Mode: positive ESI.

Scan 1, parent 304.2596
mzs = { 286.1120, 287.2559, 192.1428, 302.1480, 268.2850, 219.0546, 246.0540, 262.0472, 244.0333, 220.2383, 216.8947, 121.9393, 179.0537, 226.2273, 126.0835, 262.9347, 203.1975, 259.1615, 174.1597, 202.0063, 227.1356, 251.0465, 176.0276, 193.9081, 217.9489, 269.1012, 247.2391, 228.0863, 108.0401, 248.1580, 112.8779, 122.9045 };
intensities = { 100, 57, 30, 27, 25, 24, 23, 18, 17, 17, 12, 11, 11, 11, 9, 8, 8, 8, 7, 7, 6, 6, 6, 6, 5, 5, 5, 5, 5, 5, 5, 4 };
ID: The ion is C18H35NNaO+. Another ion of the same compound would help confirm this. Observed at 4840 s.

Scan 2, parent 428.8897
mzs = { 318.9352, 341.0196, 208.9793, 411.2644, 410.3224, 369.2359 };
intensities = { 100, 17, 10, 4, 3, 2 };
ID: The ion is C9H16Cl6O4P+. This scan alone may not settle the call. Some main peaks are unassigned, so the spectrum may be mixed. Observed at 4841 s.

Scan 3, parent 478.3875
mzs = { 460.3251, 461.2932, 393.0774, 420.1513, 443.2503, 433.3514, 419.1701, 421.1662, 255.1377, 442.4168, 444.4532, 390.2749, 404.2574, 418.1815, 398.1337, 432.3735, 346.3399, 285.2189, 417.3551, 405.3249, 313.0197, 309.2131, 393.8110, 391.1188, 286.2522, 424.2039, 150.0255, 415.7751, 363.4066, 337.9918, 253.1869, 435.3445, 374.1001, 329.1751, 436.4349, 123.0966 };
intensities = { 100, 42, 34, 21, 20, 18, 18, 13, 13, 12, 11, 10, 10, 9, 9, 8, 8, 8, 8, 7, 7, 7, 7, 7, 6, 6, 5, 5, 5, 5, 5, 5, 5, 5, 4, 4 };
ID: Ion formula probably C29H52NO4+. This scan alone may not settle the call. Observed at 4844 s.

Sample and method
Source: Mus musculus
Mass spectrometer: LTQ Orbitrap Velos
Sample: strain: C57BL/6J; time: 4 days; material: brain cortex; extract: MPLEx chloroform/methanol, lipid phase; method: LC-MS/MS lipidomics, positive mode, C18 150 mm; treatment: mock (PBS)
Study: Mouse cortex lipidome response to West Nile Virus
Tags: omics, lipidomics, WNV
MassIVE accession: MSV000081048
